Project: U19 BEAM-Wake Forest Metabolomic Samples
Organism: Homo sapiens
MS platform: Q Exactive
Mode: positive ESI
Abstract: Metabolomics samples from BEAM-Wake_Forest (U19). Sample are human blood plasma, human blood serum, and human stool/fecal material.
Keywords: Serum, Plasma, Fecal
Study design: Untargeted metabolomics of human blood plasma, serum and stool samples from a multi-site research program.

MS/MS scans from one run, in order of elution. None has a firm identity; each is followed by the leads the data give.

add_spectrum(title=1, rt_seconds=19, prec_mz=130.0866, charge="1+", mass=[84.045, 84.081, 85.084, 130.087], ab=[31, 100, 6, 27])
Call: Tentatively Pipecolic acid, O=C(O)C1CCCCN1 (C6H11NO2, [M+H]+). Class: Carboxylic acids and derivatives.
Structure candidates for C6H11NO2 [M+H]+, most likely first: Pipecolic acid, O=C(O)C1CCCCN1: 69% | not listed: 31%
Fragment ions: 84.045 C4H6NO+ | 84.081 C5H10N+ | 130.087 precursor

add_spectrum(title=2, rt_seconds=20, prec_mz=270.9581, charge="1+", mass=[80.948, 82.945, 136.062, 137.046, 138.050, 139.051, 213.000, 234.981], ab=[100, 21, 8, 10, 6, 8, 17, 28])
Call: Reads as inorganic or metal-containing ion.

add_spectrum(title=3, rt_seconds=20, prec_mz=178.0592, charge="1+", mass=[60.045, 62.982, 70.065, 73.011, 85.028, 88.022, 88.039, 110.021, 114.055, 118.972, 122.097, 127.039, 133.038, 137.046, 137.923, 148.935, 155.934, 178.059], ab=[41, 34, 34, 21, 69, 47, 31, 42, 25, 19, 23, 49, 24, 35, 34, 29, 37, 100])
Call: Neutral losses: CH3NO to 133.038. Fragments with one fitting formula: 137.046 C5H5N4O+, 127.039 C6H7O3+, 114.055 C5H8NO2+, 88.039 C3H6NO2+, 85.028 C4H5O2+, 70.065 C4H8N+, 60.045 C2H6NO+.

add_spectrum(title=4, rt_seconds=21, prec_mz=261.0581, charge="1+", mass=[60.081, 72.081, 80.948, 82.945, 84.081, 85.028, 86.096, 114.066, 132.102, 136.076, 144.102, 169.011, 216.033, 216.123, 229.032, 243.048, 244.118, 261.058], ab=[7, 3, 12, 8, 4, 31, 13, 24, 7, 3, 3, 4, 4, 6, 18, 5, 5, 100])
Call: Neutral losses: H2O to 243.048, CH4O to 229.032. Fragments with one fitting formula: 114.066 C4H8N3O+, 85.028 C4H5O2+, 60.081 C3H10N+.

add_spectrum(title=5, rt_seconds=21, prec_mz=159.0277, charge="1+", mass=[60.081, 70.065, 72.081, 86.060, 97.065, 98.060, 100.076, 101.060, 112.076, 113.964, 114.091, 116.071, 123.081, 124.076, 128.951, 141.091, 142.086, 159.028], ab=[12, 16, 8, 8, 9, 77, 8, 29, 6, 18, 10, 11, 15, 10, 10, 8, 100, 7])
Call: Best ion formula, uncertain: C5H4N4NaO+. Another ion of the same compound would help confirm this. Much of the strong signal is not assigned to this ion.

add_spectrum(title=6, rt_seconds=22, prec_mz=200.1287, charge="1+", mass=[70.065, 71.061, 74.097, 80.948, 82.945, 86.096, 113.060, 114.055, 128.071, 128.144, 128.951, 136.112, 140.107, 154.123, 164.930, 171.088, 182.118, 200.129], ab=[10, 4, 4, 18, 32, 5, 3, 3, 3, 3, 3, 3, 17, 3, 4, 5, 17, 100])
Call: Best ion formula, uncertain: C10H18NO3+. A better scan would help confirm this.

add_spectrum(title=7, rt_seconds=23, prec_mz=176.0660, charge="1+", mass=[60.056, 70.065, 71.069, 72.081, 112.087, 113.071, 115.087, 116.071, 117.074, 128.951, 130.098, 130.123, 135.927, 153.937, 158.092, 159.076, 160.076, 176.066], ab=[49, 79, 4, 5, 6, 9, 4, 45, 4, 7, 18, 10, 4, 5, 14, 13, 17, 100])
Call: Fragments with one fitting formula: 113.071 C5H9N2O+.

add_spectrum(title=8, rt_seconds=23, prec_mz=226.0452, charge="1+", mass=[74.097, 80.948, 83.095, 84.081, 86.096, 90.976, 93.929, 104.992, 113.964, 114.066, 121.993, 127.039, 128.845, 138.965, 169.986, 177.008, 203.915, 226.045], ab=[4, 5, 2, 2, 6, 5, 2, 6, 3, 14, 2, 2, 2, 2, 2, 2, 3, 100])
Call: Reads as inorganic or metal-containing ion. A better scan would help confirm this.

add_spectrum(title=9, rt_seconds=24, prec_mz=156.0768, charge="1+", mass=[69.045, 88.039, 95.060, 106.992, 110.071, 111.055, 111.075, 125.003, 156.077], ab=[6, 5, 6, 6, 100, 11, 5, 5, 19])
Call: Likely histidine, NC(Cc1c[nH]cn1)C(=O)O (C6H9N3O2, [M+H]+).
Structure candidates for C6H9N3O2 [M+H]+, most likely first: histidine, NC(Cc1c[nH]cn1)C(=O)O: 79% | not listed: 21%
Fragment ions: 69.045 C3H5N2+ | 88.039 C3H6NO2+ | 95.060 C5H7N2+ | 110.071 C5H8N3+ histidine immonium | 111.055 C5H7N2O+ | 156.077 precursor

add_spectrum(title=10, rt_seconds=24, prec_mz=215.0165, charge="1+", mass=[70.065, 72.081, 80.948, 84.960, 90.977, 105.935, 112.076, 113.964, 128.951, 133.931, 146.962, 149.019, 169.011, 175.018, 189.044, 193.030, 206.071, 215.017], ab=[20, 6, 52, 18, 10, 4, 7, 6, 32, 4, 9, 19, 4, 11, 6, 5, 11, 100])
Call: No annotation.

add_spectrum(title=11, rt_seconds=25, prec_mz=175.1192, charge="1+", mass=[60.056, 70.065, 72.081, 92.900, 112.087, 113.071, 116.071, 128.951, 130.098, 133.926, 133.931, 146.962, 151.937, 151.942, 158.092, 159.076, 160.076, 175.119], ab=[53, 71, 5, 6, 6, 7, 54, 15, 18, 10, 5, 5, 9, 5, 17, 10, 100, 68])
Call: The ion is C6H15N4O2+. Class: Carboxylic acids and derivatives.
Fragment ions: 70.065 C4H8N+ | 72.081 C4H10N+ | 112.087 C5H10N3+ | 113.071 C5H9N2O+ | 116.071 C5H10NO2+ | 130.098 C5H12N3O+ | 158.092 C6H12N3O2+ | 175.119 precursor

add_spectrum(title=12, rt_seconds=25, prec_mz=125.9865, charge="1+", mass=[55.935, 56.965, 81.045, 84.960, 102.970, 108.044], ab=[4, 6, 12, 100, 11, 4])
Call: Probably not a sample metabolite as such: calcium adduct ion, CaC3H4NO2+.

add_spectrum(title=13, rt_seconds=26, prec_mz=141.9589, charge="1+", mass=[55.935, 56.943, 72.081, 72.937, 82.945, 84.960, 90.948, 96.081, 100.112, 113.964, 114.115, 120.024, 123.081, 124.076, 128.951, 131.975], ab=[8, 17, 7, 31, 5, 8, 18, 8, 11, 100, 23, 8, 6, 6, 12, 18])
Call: Reads as inorganic or metal-containing ion.

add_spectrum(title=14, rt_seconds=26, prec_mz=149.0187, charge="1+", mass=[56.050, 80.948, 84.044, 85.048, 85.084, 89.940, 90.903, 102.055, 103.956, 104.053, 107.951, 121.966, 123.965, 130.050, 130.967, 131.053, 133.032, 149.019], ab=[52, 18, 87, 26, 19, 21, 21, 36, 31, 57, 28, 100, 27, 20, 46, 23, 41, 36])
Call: No annotation.

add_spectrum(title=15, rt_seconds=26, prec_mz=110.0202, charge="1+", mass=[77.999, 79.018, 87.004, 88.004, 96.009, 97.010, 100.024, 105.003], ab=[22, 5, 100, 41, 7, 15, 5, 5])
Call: Probably not a sample metabolite as such: magnesium adduct ion, MgC2H4N3O+.

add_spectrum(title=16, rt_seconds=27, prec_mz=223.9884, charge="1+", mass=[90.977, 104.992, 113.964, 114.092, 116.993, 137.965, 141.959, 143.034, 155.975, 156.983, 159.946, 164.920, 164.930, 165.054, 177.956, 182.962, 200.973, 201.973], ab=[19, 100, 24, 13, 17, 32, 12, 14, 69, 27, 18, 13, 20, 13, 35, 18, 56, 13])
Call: Reads as inorganic or metal-containing ion.

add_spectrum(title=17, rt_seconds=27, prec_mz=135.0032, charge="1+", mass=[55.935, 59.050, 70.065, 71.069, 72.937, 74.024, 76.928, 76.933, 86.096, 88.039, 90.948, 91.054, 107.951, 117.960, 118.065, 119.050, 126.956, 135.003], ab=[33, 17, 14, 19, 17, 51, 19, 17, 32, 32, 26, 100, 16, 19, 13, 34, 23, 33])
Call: Best ion formula, uncertain: C2H3N2O5+. May be an in-source fragment.

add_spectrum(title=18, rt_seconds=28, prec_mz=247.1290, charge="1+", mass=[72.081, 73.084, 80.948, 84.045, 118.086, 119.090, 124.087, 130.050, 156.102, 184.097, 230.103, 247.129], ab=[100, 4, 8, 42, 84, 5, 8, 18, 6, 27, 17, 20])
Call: Tentatively gamma-glutamylvaline, CC(C)C(NC(=O)CCC(N)C(=O)O)C(=O)O (C10H18N2O5, [M+H]+).
Structure candidates for C10H18N2O5 [M+H]+, most likely first: gamma-glutamylvaline, CC(C)C(NC(=O)CCC(N)C(=O)O)C(=O)O: 70% | 2-amino-5-[[(1S)-1-carboxybutyl]amino]-5-oxopentanoic acid, CCCC(NC(=O)CCC(N)C(=O)O)C(=O)O: 4% | not listed: 26%
Fragment ions: 72.081 C4H10N+ | 84.045 C4H6NO+ | 118.086 C5H12NO2+ | 130.050 C5H8NO3+ | 156.102 C8H14NO2+ | 184.097 C9H14NO3+ | 230.103 C10H16NO5+ | 247.129 precursor

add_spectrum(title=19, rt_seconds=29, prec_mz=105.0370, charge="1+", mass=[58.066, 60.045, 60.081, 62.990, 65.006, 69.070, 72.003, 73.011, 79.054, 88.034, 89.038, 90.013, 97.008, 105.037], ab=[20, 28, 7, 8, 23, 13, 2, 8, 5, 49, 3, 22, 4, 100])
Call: Best ion formula, uncertain: C4H9OS+.
Structure candidates for C4H9OS [M]+, most likely first: CC=C[S+](C)O (in silico): 15% | not listed: 85%
Fragment ions: 62.990 CH3OS+ | 65.006 CH5OS+ | 73.011 C3H5S+ | 105.037 precursor

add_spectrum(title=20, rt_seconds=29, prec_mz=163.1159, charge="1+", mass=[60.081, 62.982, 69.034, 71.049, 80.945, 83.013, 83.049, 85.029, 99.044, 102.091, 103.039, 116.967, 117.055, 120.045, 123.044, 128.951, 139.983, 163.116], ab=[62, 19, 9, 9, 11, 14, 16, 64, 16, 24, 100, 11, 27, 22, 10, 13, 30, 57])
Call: The ion is C7H16NO3+. What was isolated is the M+1 isotope of that ion.

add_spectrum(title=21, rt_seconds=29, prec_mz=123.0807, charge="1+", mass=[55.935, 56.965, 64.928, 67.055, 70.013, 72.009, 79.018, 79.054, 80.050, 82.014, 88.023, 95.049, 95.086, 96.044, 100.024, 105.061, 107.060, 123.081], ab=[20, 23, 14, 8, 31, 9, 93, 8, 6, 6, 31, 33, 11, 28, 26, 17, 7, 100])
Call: Ion C8H11O+, likely [M+H]+ of C8H10O; structure open.

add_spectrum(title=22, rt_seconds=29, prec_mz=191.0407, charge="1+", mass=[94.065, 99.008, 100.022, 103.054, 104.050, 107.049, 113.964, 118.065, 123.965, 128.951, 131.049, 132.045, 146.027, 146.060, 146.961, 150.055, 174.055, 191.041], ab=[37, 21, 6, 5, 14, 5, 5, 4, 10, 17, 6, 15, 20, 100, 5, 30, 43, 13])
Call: Reads as inorganic or metal-containing ion. A better scan would help confirm this.

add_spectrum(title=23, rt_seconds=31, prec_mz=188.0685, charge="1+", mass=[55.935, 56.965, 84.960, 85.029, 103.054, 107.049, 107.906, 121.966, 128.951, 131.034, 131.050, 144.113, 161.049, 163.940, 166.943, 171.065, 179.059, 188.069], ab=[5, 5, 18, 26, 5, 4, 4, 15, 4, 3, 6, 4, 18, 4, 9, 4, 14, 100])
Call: The ion is C9H11NNaO2+. Another ion of the same compound would help confirm this.

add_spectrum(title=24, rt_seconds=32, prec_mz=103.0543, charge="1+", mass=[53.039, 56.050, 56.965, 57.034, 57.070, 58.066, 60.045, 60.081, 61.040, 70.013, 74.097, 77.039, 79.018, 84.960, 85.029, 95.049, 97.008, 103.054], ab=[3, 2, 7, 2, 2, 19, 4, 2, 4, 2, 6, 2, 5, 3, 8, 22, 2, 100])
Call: Best ion formula, uncertain: C8H7+. Another ion of the same compound would help confirm this.

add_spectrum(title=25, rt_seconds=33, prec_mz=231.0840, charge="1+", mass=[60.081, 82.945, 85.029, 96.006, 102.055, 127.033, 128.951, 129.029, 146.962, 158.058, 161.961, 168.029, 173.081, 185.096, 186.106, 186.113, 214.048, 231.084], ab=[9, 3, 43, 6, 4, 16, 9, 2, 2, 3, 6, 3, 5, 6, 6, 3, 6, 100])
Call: Best ion formula, uncertain: C8H16NaO6+. A better scan would help confirm this.
